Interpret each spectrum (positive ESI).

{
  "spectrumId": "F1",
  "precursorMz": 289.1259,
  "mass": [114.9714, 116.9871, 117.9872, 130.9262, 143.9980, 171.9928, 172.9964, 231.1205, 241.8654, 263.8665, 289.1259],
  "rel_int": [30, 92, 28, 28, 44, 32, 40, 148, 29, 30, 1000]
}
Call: Ion formula probably C11H22NaO7+. This ion alone may not settle the call. Retention 5.9 min. Collision energy 35.

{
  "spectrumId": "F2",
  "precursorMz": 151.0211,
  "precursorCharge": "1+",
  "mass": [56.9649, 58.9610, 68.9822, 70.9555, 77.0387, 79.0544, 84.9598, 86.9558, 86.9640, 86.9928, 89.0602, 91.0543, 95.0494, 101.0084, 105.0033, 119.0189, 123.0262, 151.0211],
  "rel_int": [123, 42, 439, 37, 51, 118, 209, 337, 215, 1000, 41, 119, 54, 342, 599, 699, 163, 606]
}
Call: Precursor loses CO to 123.0262. Fragments with one fitting formula: 91.0543 C7H7+, 79.0544 C6H7+, 77.0387 C6H5+. Retention 5.9 min. Collision energy 35.

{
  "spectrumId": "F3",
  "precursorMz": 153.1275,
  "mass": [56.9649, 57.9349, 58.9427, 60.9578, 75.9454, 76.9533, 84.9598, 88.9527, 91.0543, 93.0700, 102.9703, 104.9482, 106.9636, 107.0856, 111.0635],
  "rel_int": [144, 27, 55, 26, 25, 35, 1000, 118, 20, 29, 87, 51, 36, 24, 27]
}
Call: C10H17O+; most likely C10H16O as [M+H]+. No structure assigned. Some main peaks are unassigned, so the spectrum may be mixed. The spectrum may be mixed. Retention 5.9 min. Collision energy 35.

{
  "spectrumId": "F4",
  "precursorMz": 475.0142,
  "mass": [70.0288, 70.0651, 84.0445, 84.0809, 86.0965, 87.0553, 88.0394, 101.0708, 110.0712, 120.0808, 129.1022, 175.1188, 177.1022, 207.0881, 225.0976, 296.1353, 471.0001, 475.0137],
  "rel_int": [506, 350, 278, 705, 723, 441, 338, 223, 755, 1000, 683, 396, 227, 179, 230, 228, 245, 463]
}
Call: Fragments with one fitting formula: 129.1022 C6H13N2O+, 120.0808 C8H10N+, 110.0712 C5H8N3+, 101.0708 C4H9N2O+, 88.0394 C3H6NO2+, 87.0553 C3H7N2O+, 86.0965 C5H12N+, 84.0809 C5H10N+, 84.0445 C4H6NO+, 70.0651 C4H8N+, 70.0288 C3H4NO+. Commonly read as 120.0808 (phenylalanine immonium), 110.0712 (histidine immonium), 86.0965 (leucine or isoleucine immonium), though other structures fit. Retention 5.9 min. Collision energy 35.

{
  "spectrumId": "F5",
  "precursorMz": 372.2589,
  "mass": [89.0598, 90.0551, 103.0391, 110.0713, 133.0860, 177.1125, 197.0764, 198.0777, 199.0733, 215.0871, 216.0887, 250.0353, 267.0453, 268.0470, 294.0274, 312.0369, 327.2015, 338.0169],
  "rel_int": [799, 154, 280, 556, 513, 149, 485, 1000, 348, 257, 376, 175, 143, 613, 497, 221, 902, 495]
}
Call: Precursor loses C2H7N to 327.2015. Fragments with one fitting formula: 133.0860 C6H13O3+, 110.0713 C5H8N3+, 103.0391 C4H7O3+, 90.0551 C3H8NO2+, 89.0598 C4H9O2+. Commonly read as 133.0860 (polyethylene glycol unit), 110.0713 (histidine immonium), 89.0598 (polyethylene glycol unit), though other structures fit. Retention 6.0 min. Collision energy 35.

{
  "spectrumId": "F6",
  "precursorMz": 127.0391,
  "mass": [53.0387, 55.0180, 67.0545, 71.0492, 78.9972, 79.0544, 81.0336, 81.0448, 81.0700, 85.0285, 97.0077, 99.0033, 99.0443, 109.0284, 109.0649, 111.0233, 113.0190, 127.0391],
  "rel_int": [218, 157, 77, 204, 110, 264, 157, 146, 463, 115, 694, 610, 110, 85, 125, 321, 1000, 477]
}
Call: Ion formula probably C6H7O3+. Some main peaks are unassigned, so the spectrum may be mixed. The spectrum may be mixed. Retention 6.0 min. Collision energy 35.

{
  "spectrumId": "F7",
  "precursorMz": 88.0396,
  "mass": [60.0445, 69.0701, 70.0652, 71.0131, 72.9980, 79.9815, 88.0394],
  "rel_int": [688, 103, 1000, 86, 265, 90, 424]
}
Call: C3H6NO2+; most likely C3H5NO2 as [M+H]+. No structure assigned. The spectrum may be mixed. Retention 6.1 min. Collision energy 35.

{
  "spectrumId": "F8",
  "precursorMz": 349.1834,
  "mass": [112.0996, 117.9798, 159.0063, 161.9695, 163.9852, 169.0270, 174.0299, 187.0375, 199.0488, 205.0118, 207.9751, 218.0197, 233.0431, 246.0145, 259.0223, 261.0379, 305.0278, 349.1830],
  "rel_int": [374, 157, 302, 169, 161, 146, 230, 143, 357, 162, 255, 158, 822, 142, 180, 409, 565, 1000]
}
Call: The ion is C14H30NaO8+. This ion alone may not settle the call. Some main peaks are unassigned, so the spectrum may be mixed. The spectrum may be mixed. Retention 6.1 min. Collision energy 35.

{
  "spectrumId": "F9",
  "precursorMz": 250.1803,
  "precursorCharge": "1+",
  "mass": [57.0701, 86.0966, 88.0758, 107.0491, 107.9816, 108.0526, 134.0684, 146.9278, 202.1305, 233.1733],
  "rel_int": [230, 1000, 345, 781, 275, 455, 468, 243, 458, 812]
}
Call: Ion formula probably C15H24NO2+. Some main peaks are unassigned, so the spectrum may be mixed. Retention 6.1 min. Collision energy 35.

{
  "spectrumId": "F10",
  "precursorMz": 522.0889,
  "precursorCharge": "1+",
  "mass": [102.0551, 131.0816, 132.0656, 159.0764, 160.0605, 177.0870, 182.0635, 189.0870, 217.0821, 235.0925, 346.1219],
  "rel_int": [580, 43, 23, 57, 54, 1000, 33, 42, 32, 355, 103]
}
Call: Fragments with one fitting formula: 160.0605 C6H10NO4+, 159.0764 C6H11N2O3+, 102.0551 C4H8NO2+. Formula candidates: C14H26N3O14P2+ (96% of fragment height); C26H21ClN3O5S+ (100% of fragment height). Retention 6.2 min. Collision energy 35.

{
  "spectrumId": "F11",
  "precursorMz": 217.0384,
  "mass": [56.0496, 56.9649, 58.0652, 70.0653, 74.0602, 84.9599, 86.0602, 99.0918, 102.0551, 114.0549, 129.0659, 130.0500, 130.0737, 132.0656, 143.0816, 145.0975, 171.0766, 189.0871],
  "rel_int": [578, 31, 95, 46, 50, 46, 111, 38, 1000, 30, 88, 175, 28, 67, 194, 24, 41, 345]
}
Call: Fragments with one fitting formula: 130.0500 C5H8NO3+, 129.0659 C5H9N2O2+, 102.0551 C4H8NO2+, 86.0602 C4H8NO+, 58.0652 C3H8N+, 56.0496 C3H6N+. The spectrum may be mixed. Retention 6.2 min. Collision energy 35.

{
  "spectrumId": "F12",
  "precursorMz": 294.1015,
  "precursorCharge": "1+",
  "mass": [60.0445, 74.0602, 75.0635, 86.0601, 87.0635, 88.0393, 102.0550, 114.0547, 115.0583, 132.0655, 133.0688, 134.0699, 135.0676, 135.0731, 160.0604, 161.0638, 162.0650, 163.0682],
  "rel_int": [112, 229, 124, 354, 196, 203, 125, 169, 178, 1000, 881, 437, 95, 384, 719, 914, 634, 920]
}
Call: The ion is C10H17N2O8+. What was isolated is the M+1 isotope of that ion. Retention 6.2 min. Collision energy 35.

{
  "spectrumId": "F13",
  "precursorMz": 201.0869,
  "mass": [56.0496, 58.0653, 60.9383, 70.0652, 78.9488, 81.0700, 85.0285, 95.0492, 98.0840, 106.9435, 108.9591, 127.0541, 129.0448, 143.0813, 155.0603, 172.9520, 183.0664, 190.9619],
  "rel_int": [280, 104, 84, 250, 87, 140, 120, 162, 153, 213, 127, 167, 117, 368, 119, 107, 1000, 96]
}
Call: Ion formula probably C8H13N2O4+. Possibly formed in the source. Retention 6.3 min. Collision energy 35.

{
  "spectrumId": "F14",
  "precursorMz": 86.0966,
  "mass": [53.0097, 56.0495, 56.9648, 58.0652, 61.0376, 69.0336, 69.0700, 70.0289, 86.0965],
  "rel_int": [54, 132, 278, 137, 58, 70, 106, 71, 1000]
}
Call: C5H12N+; most likely C5H11N as [M+H]+. No structure assigned. The spectrum may be mixed. Retention 6.3 min. Collision energy 35.

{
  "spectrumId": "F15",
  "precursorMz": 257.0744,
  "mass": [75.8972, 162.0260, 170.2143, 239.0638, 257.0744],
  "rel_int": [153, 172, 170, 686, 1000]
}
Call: [M+Na]+ of C8H14N2O6; best candidate, uncertain: Ethylenediaminetriacetic acid, O=C(O)CNCCN(CC(=O)O)CC(=O)O. This ion alone may not settle the call. Estimated probability 0.66. Retention 6.3 min. Collision energy 35.
Fragment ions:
- 257.0744 precursor
- 239.0638 C8H12N2NaO5+ (loss of H2O)

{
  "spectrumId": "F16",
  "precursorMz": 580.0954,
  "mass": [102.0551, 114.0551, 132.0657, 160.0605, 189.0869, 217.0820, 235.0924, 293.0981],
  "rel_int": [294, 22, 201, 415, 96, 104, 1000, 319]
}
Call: Fragments with one fitting formula: 160.0605 C6H10NO4+, 132.0657 C5H10NO3+, 102.0551 C4H8NO2+. Formula candidates: C16H28N3O16P2+ (100% of fragment height). Retention 6.3 min. Collision energy 35.

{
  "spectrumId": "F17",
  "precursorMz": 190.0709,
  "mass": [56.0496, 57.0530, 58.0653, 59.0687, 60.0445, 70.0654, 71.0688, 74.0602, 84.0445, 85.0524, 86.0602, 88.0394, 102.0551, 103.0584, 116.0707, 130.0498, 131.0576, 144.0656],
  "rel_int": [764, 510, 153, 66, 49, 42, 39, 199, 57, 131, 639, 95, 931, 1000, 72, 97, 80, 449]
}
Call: The ion is C7H12NO5+. Estimated probability 0.99. The spectrum may be mixed. Retention 6.3 min. Collision energy 35.
Fragment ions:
- 144.0656 C6H10NO3+ (loss of CH2O2)
- 130.0498 C5H8NO3+ (loss of C2H4O2)
- 116.0707 C5H10NO2+ (loss of C2H2O3)
- 102.0551 C4H8NO2+ (loss of C3H4O3)
- 88.0394 C3H6NO2+ (loss of C4H6O3)
- 86.0602 C4H8NO+ (loss of C3H4O4)
- 84.0445 C4H6NO+ (loss of C3H6O4)
- 74.0602 C3H8NO+ (loss of C4H4O4)
- 70.0654 C4H8N+ (loss of C3H4O5)
- 60.0445 C2H6NO+ (loss of C5H6O4)
- 58.0653 C3H8N+ (loss of C4H4O5)
- 56.0496 C3H6N+ (loss of C4H6O5)

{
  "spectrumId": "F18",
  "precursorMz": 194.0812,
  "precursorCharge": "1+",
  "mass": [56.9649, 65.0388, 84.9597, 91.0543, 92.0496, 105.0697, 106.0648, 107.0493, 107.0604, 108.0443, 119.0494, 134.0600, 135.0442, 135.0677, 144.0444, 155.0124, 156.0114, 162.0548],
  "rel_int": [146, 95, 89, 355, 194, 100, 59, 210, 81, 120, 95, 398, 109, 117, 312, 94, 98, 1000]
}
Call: Precursor loses CH4O to 162.0548, C2H4O2 to 134.0600. Fragments with one fitting formula: 108.0443 C6H6NO+, 107.0493 C7H7O+, 106.0648 C7H8N+, 105.0697 C8H9+, 92.0496 C6H6N+, 91.0543 C7H7+, 65.0388 C5H5+. Commonly read as 91.0543 (benzyl or tropylium), though other structures fit. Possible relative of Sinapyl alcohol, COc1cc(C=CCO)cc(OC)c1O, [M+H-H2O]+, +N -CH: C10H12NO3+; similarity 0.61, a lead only. Retention 6.4 min. Collision energy 35.

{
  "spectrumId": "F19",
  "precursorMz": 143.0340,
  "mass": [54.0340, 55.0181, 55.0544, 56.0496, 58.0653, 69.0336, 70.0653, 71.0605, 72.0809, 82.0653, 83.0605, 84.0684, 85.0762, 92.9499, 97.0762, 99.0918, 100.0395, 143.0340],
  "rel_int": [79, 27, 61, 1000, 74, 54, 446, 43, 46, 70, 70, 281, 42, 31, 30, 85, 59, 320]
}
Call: Fragments with one fitting formula: 69.0336 C4H5O+, 55.0544 C4H7+. The spectrum may be mixed. Retention 6.4 min. Collision energy 35.

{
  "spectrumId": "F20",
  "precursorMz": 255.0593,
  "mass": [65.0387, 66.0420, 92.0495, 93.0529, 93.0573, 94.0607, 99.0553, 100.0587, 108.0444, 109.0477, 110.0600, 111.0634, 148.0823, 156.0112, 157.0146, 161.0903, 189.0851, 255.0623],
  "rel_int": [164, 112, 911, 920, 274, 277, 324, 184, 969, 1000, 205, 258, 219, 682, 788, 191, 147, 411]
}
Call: Fragments with one fitting formula: 110.0600 C6H8NO+, 108.0444 C6H6NO+, 99.0553 C4H7N2O+, 92.0495 C6H6N+, 65.0387 C5H5+. The spectrum may be mixed. Retention 6.4 min. Collision energy 35.

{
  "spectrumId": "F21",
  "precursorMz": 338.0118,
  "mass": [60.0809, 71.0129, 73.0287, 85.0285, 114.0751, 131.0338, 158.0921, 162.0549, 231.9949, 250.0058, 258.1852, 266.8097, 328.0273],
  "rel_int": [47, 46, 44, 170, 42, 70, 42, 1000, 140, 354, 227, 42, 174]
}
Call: Fragments with one fitting formula: 131.0338 C5H7O4+, 85.0285 C4H5O2+. Commonly read as 85.0285 (the acylcarnitine marker), though other structures fit. Retention 6.4 min. Collision energy 35.

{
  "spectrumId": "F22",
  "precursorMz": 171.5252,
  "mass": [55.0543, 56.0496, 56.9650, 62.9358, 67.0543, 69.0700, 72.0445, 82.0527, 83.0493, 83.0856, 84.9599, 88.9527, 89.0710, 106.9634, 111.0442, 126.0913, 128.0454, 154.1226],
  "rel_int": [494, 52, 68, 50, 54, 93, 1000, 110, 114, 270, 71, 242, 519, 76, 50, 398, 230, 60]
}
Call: No confident match or formula. The spectrum may be mixed. Retention 6.4 min. Collision energy 35.

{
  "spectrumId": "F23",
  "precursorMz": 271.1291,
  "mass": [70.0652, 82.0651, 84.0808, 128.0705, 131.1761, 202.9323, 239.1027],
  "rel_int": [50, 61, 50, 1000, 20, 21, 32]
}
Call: Ion formula probably C12H19N2O5+. Estimated probability 0.76. Retention 6.4 min. Collision energy 35.
Fragment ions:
- 128.0705 C6H10NO2+ (loss of C6H9NO3)
- 84.0808 C5H10N+ (loss of C7H9NO5)
- 82.0651 C5H8N+ (loss of C7H11NO5)
- 70.0652 C4H8N+

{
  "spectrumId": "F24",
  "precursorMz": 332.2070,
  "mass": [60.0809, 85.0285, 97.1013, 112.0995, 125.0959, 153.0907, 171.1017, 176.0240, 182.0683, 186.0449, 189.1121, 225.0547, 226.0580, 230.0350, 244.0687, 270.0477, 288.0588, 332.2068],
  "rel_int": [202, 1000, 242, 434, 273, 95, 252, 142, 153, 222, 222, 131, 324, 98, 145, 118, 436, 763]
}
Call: Ion formula probably C16H30NO6+. Estimated probability 0.89. The spectrum may be mixed. Retention 6.5 min. Collision energy 35.
Fragment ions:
- 332.2068 precursor
- 189.1121 C9H17O4+ (loss of C7H13NO2)
- 171.1017 C9H15O3+ (loss of C7H15NO3)
- 153.0907 C9H13O2+ (loss of C7H17NO4)
- 125.0959 C8H13O+
- 97.1013 C7H13+
- 85.0285 C4H5O2+
- 60.0809 C3H10N+

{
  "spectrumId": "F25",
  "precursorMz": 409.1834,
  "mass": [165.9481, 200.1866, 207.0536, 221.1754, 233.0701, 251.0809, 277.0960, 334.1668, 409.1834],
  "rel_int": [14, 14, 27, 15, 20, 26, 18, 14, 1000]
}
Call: Ion formula probably C16H34KO9+. This ion alone may not settle the call. Retention 6.5 min. Collision energy 35.

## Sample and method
Acquired on: Thermo Orbitrap ID-X tribrid
Sample: run type: pooled QC; chromatography: Reversed phase; Thermo Accucore C18 (100 2.1mm, 2.6um); material: Blood (plasma)
Data set: Metabolomics of COVID patients
Accession: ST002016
